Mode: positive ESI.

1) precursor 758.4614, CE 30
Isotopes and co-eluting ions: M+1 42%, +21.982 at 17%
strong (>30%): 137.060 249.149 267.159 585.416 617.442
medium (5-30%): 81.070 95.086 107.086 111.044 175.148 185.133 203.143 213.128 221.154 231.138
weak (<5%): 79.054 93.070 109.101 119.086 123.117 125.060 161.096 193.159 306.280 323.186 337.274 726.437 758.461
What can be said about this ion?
Best ion formula, uncertain: C39H69NO11P+. Elutes at 2.5 min.
Peak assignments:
81.070 = C6H9+
95.086 = C7H11+
107.086 = C8H11+
109.101 = C8H13+
111.044 = C6H7O2+
125.060 = C7H9O2+
137.060 = C8H9O2+
175.148 = C13H19+
185.133 = C14H17+
203.143 = C14H19O+
213.128 = C15H17O+
221.154 = C14H21O2+
231.138 = C15H19O2+
249.149 = C15H21O3+
267.159 = C15H23O4+
585.416 = C36H57O6+
617.442 = C37H61O7+
758.461 = C39H69NO11P+ precursor

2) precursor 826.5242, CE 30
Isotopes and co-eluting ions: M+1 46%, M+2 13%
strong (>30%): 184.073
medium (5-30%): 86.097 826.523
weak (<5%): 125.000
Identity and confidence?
Best ion formula, uncertain: C44H77NO11P+. Another ion of the same compound would help confirm this. Elutes at 2.5 min.
Peak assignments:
86.097 = C5H12N+
125.000 = C2H6O4P+
184.073 = C5H15NO4P+
826.523 = C44H77NO11P+ precursor

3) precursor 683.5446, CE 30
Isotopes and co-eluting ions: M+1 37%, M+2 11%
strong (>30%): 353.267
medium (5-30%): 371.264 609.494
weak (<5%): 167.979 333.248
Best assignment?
Best ion formula, uncertain: C38H76NaO8+. Elutes at 2.6 min.
Peak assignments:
353.267 = C19H38NaO4+

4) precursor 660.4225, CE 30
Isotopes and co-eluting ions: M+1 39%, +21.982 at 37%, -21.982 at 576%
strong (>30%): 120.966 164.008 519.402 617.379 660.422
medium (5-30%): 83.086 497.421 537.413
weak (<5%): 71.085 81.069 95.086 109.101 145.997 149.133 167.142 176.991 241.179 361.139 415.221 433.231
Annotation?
Tentatively the lipid PE 27:0;O (C32H64NO9P, [M+Na]+). Elutes at 2.6 min.
Peak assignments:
83.086 = C6H11+
149.133 = C11H17+
164.008 = C2H8NNaO4P+
497.421 = C30H57O5+
519.402 = C30H56NaO5+
537.413 = C30H58NaO6+
617.379 = C30H59NaO9P+
660.422 = C32H64NNaO9P+ precursor

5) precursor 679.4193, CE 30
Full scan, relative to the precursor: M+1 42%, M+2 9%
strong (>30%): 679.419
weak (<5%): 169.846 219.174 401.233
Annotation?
Likely formula C39H60O8 ([M+Na]+, ion C39H60NaO8+). Elutes at 2.6 min.
Peak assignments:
219.174 = C15H23O+
401.233 = C24H33O5+
679.419 = C39H60NaO8+ precursor
Possible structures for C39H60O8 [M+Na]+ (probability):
48% CC(C)(C)c1cc(CCC(=O)OCC(CO)(CO)COC(=O)CCc2cc(C(C)(C)C)c(O)c(C(C)(C)C)c2)cc(C(C)(C)C)c1O
52% something else

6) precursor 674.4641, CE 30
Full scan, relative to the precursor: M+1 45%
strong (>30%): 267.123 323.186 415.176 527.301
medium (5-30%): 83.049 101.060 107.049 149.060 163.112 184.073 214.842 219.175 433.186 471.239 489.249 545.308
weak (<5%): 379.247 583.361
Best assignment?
[M+NH4]+ of C39H60O8, probably CC(C)(C)c1cc(CCC(=O)OCC(CO)(CO)COC(=O)CCc2cc(C(C)(C)C)c(O)c(C(C)(C)C)c2)cc(C(C)(C)C)c1O. Elutes at 2.6 min.
Peak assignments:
83.049 = C5H7O+
101.060 = C5H9O2+
107.049 = C7H7O+ hydroxybenzyl
149.060 = C9H9O2+
163.112 = C11H15O+
184.073 = C9H12O4+•
219.175 = C15H23O+ (piece *Cc1cc(C(C)(C)C)c(O)c(C(C)(C)C)c1)
267.123 = C14H19O5+
323.186 = C18H27O5+
379.247 = C22H35O5+
433.186 = C23H29O8+
489.249 = C27H37O8+
Possible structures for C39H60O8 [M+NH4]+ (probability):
77% CC(C)(C)c1cc(CCC(=O)OCC(CO)(CO)COC(=O)CCc2cc(C(C)(C)C)c(O)c(C(C)(C)C)c2)cc(C(C)(C)C)c1O
23% something else

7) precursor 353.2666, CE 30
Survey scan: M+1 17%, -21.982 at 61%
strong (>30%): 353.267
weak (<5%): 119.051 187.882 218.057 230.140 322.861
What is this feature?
Composition C19H38NaO4+; not identified further. Another ion of the same compound would help confirm this. Elutes at 2.6 min.

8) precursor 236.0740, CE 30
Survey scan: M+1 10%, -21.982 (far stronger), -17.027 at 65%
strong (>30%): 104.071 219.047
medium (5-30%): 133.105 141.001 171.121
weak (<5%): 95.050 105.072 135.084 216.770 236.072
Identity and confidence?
Best ion formula, uncertain: C12H14NO2S+. Another ion of the same compound would help confirm this. Elutes at 2.7 min.
Peak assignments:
141.001 = C6H5O2S+
219.047 = C12H11O2S+
236.072 = C12H14NO2S+ precursor

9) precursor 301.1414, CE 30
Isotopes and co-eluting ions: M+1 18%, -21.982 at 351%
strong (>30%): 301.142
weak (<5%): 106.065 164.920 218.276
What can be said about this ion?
Composition C16H22NaO4+; not identified further. Another ion of the same compound would help confirm this. Elutes at 2.7 min.

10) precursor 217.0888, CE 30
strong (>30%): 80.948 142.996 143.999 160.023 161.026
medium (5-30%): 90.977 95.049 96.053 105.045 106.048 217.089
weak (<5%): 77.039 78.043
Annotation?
Losses from the precursor: C4H8 to 161.026. Low-mass fragments fit 95.049 C6H7O+. Elutes at 2.7 min.

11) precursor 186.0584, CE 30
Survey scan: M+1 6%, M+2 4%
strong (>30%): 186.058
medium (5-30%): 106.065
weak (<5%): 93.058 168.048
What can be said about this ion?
Best ion formula, uncertain: C8H12NO2S+. This spectrum alone may not be enough to confirm it. Elutes at 2.7 min.
Peak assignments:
93.058 = C6H7N+•
106.065 = C7H8N+
168.048 = C8H10NOS+
186.058 = C8H12NO2S+ precursor

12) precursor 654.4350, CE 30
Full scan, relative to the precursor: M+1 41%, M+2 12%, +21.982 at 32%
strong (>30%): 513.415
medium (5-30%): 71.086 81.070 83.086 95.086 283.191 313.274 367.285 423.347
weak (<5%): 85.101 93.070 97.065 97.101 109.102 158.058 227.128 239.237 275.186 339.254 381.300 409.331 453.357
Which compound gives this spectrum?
Best ion formula, uncertain: C32H65NO10P+. Elutes at 2.8 min.
Peak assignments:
71.086 = C5H11+
81.070 = C6H9+
83.086 = C6H11+
95.086 = C7H11+
109.102 = C8H13+
239.237 = C16H31O+
283.191 = C16H27O4+
313.274 = C19H37O3+
367.285 = C22H39O4+
423.347 = C26H47O4+
513.415 = C30H57O6+

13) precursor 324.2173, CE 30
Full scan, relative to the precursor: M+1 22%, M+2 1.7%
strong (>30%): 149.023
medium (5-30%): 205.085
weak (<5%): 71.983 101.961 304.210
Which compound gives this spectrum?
Likely formula C18H26O4 ([M+NH4]+, ion C18H30NO4+). Class: Benzene and substituted derivatives. Elutes at 2.8 min.
Peak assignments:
149.023 = C8H5O3+
Possible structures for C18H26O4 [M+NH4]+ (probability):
12% 1-O-butyl 2-O-hexyl benzene-1,2-dicarboxylate, CCCCCCOC(=O)c1ccccc1C(=O)OCCCC
88% something else

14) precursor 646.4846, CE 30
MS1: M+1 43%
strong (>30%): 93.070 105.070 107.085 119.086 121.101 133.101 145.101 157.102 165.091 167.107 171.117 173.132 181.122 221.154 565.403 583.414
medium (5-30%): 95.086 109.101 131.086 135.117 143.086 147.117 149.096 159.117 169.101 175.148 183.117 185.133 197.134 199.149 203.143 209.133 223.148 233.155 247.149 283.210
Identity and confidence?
Best ion formula, uncertain: C42H64NO4+. Elutes at 2.8 min.
Peak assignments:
93.070 = C7H9+
95.086 = C7H11+
105.070 = C8H9+
107.085 = C8H11+
109.101 = C8H13+
119.086 = C9H11+
121.101 = C9H13+
131.086 = C10H11+
133.101 = C10H13+
135.117 = C10H15+
143.086 = C11H11+
145.101 = C11H13+
147.117 = C11H15+
149.096 = C10H13O+
157.102 = C12H13+
159.117 = C12H15+
165.091 = C10H13O2+
167.107 = C10H15O2+
169.101 = C13H13+
171.117 = C13H15+
173.132 = C13H17+
175.148 = C13H19+
181.122 = C11H17O2+
183.117 = C14H15+
185.133 = C14H17+
199.149 = C15H19+
203.143 = C14H19O+
209.133 = C16H17+
221.154 = C14H21O2+
223.148 = C17H19+
233.155 = C15H21O2+
247.149 = C19H19+
565.403 = C40H53O2+
583.414 = C40H55O3+

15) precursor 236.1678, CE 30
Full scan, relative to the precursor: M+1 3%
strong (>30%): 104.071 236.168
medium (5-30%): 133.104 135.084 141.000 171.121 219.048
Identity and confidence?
Low-mass fragments fit 104.071 C4H10NO2+. Formula candidates: C11H26NO2S+, score 0.46. Elutes at 2.8 min.

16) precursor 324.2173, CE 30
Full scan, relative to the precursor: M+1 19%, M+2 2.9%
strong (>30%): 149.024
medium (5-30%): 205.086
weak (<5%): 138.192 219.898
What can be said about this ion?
Composition C18H30NO4+; not identified further. Elutes at 2.8 min.
Peak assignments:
149.024 = C8H5O3+

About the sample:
Organism: Arabidopsis thaliana
Mass spectrometer: Thermo Q Exactive HF hybrid Orbitrap
Method: lipidomics, CSH C18, positive mode
Material: plant tissue
Study: Arabidopsis Nit1 knockout metabolomics
Accession: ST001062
